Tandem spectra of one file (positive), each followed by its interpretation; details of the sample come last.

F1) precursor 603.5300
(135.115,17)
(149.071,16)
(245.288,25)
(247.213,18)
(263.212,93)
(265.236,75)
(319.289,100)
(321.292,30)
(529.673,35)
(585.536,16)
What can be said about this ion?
Best ion formula, uncertain: C39H71O4+. A better scan would help confirm this. Eluted at 3028 s.

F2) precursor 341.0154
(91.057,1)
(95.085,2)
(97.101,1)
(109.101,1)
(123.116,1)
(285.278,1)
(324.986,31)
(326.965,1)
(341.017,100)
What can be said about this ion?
Small ions: 95.085 C7H11+. Formula candidates: C14H14ClN2O2S2+ (77% of fragment height). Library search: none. Eluted at 3040 s.

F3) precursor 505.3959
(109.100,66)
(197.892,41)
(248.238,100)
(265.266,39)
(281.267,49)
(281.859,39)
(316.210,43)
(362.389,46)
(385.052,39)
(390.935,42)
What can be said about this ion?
Composition C30H53N2O4+; not identified further. A better scan would help confirm this. Eluted at 3083 s.

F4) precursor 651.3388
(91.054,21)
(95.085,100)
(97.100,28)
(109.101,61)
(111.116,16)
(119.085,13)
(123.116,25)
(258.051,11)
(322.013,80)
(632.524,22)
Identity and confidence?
Small ions: 123.116 C9H15+, 119.085 C9H11+, 111.116 C8H15+, 109.101 C8H13+, 97.100 C7H13+, 95.085 C7H11+, 91.054 C7H7+. Formula candidates: C40H47N2O6+ (88% of fragment height). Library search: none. Eluted at 3106 s.

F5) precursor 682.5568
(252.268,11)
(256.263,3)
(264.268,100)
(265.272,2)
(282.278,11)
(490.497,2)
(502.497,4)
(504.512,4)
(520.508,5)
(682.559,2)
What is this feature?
Probably HexCer 34:1;O2, C40H77NO8, as [M+H-H2O]+. Eluted at 3142 s.
Assigned peaks: 682.559 C40H76NO7+ precursor | 520.508 C34H66NO2+ | 504.512 C34H66NO+ | 282.278 C18H36NO+ | 264.268 C18H34N+ | 252.268 C17H34N+

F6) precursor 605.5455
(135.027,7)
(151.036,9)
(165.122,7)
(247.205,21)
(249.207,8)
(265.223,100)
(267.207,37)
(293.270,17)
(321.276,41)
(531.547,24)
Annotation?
Composition C39H73O4+; not identified further. A better scan would help confirm this. Eluted at 3158 s.

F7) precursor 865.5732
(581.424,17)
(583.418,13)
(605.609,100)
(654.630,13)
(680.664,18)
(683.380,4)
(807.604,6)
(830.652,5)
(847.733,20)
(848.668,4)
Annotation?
Best ion formula, uncertain: C45H86O13P+. Another ion of the same compound would help confirm this. Eluted at 3181 s.

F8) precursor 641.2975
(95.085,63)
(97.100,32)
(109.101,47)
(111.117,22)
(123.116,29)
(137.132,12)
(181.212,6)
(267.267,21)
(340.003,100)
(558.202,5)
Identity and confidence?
Small ions: 137.132 C10H17+, 123.116 C9H15+, 111.117 C8H15+, 109.101 C8H13+, 97.100 C7H13+, 95.085 C7H11+. No confident formula. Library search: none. Eluted at 3188 s.

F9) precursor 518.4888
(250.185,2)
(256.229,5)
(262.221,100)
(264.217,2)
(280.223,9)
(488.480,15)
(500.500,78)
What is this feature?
Composition C34H64NO2+; not identified further. A better scan would help confirm this. Much of the strong signal is not assigned to this ion. Eluted at 3203 s.

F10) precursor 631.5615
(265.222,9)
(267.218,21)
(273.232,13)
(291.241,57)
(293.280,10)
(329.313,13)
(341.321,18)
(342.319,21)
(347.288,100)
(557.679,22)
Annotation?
Best ion formula, uncertain: C41H75O4+. Much of the strong signal is not assigned to this ion. Eluted at 3206 s.

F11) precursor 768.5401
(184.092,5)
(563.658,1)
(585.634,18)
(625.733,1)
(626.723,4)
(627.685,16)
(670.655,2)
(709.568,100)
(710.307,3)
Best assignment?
Best ion formula, uncertain: C43H77NO8P+. What was isolated is the M+2 isotope of that ion. Eluted at 3235 s.

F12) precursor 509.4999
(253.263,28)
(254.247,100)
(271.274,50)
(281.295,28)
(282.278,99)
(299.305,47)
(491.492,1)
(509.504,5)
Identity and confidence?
[M+H]+ of C32H64N2O2; probably N-[2-(tetradecanoylamino)ethyl]hexadecanamide, CCCCCCCCCCCCCCCC(=O)NCCNC(=O)CCCCCCCCCCCCC or a near isomer. Eluted at 3257 s.
Assigned peaks: 509.504 C32H65N2O2+ precursor | 299.305 C18H39N2O+ | 282.278 C18H36NO+ | 281.295 C18H37N2+ | 271.274 C16H35N2O+ | 254.247 C16H32NO+ | 253.263 C16H33N2+
Candidates for C32H64N2O2 [M+H]+, with the chance of each: 79% N-[2-(tetradecanoylamino)ethyl]hexadecanamide, CCCCCCCCCCCCCCCC(=O)NCCNC(=O)CCCCCCCCCCCCC | 21% none of these

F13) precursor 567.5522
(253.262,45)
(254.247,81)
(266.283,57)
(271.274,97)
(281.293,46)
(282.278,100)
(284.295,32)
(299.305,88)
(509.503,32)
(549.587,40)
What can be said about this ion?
Reads as inorganic or metal-containing ion. A better scan would help confirm this. Eluted at 3265 s.

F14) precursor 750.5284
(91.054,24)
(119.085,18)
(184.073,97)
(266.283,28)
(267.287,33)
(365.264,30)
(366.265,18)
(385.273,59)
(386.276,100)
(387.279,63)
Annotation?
Small ions: 119.085 C9H11+, 91.054 C7H7+. No confident formula. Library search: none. Eluted at 3282 s.

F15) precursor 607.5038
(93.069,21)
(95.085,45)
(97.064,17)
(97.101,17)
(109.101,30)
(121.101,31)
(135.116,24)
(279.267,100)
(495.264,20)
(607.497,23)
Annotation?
Best ion formula, uncertain: C41H67O3+. Eluted at 3288 s.
Assigned peaks: 279.267 C19H35O+ | 135.116 C10H15+ | 121.101 C9H13+ | 109.101 C8H13+ | 97.101 C7H13+ | 97.064 C6H9O+ | 95.085 C7H11+ | 93.069 C7H9+

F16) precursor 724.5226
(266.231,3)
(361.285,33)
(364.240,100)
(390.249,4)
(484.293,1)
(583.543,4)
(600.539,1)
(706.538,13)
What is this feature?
Best ion formula, uncertain: C41H75NO7P+. Likely class: Glycerophospholipids. A better scan would help confirm this. Eluted at 3304 s.
Assigned peaks: 361.285 C20H42O3P+

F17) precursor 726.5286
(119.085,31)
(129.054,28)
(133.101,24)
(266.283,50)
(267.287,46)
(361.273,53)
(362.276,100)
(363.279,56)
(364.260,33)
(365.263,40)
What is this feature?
Best ion formula, uncertain: C41H75NO7P+. What was isolated is the M+2 isotope of that ion. Eluted at 3325 s.

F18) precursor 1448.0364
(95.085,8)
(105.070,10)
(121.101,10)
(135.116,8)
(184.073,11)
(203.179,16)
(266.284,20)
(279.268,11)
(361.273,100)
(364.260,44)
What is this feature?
Probably PE O-36:5, C41H74NO7P, as [2M+H]+. Another ion of the same compound would help confirm this. Eluted at 3327 s.
Assigned peaks: 364.260 C18H39NO4P+ | 361.273 C23H37O3+ | 279.268 C19H35O+ | 266.284 C18H36N+ | 203.179 C15H23+ | 184.073 C5H15NO4P+ | 135.116 C10H15+ | 121.101 C9H13+ | 105.070 C8H9+ | 95.085 C7H11+

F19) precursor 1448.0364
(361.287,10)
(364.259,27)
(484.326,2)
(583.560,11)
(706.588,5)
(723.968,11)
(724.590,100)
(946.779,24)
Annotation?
Best ion formula, uncertain: C82H149N2O14P2+. Another ion of the same compound would help confirm this. Much of the strong signal is not assigned to this ion. Eluted at 3328 s.

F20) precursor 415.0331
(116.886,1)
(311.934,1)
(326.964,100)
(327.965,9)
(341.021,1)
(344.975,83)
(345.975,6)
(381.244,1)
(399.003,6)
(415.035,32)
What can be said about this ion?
Reads as inorganic or metal-containing ion. Eluted at 3340 s.

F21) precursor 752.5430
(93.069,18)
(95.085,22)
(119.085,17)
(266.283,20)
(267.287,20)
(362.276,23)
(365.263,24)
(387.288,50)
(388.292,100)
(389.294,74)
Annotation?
Small ions: 119.085 C9H11+, 95.085 C7H11+, 93.069 C7H9+. No confident formula. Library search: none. Eluted at 3344 s.

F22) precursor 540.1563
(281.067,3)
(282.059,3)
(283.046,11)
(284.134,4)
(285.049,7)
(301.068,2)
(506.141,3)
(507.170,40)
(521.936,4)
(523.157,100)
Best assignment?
Formula candidates: C22H32NNaO11P+ (89% of fragment height). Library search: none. Eluted at 3348 s.

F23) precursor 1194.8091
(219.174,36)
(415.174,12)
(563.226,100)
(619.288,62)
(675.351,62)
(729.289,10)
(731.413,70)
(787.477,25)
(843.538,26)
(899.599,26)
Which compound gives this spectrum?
Best ion formula, uncertain: C73H112NO12+. Eluted at 3353 s.
Assigned peaks: 899.599 C56H83O9+ | 843.538 C52H75O9+ | 787.477 C48H67O9+ | 731.413 C44H59O9+ | 729.289 C41H45O12+ | 675.351 C40H51O9+ | 415.174 C23H27O7+ | 219.174 C15H23O+

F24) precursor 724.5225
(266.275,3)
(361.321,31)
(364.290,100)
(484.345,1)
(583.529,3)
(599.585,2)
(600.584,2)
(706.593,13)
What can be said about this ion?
Best ion formula, uncertain: C41H75NO7P+. A better scan would help confirm this. Eluted at 3368 s.

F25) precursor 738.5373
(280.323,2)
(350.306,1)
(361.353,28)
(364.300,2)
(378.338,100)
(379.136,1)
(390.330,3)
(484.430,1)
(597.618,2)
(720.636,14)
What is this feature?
Composition C42H77NO7P+; not identified further. A better scan would help confirm this. Eluted at 3386 s.

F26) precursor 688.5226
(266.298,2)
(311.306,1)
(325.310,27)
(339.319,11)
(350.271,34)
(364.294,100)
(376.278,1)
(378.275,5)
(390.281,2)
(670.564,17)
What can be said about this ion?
Composition C38H75NO7P+; not identified further. A better scan would help confirm this. Eluted at 3388 s.

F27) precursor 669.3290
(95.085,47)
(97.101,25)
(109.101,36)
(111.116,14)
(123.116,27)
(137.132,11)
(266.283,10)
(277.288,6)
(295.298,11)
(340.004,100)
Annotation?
Small ions: 137.132 C10H17+, 123.116 C9H15+, 111.116 C8H15+, 109.101 C8H13+, 97.101 C7H13+, 95.085 C7H11+. No confident formula. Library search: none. Eluted at 3394 s.

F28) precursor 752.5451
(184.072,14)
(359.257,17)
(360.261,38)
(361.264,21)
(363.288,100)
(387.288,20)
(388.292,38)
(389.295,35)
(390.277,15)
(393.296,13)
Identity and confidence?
No confident formula. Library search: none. Eluted at 3408 s.

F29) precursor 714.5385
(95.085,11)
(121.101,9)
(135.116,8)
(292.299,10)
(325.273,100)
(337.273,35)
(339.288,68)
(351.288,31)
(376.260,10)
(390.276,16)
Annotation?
C40H77NO7P+; most likely C40H76NO7P as [M+H]+. No structure assigned. Eluted at 3422 s.
Assigned peaks: 390.276 C20H41NO4P+ | 376.260 C19H39NO4P+ | 351.288 C22H39O3+ | 339.288 C21H39O3+ | 337.273 C21H37O3+ | 325.273 C20H37O3+ | 292.299 C20H38N+ | 135.116 C10H15+ | 121.101 C9H13+ | 95.085 C7H11+

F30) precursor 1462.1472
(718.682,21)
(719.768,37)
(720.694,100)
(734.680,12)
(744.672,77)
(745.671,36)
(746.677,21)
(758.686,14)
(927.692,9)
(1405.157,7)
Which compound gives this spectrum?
Composition C80H164N2NaO14P2+; not identified further. Another ion of the same compound would help confirm this. Much of the strong signal is not assigned to this ion. Eluted at 3429 s.

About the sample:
Species: Homo sapiens
Instrument: LTQ Orbitrap Velos
Study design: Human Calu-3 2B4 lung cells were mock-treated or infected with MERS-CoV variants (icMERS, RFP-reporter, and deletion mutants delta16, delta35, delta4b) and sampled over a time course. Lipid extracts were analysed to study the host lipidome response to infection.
Time: 24 hours
Treatment: icMERS-CoV infection
Material: Calu-3 2B4 cells
Method: lipidomics, positive mode
Data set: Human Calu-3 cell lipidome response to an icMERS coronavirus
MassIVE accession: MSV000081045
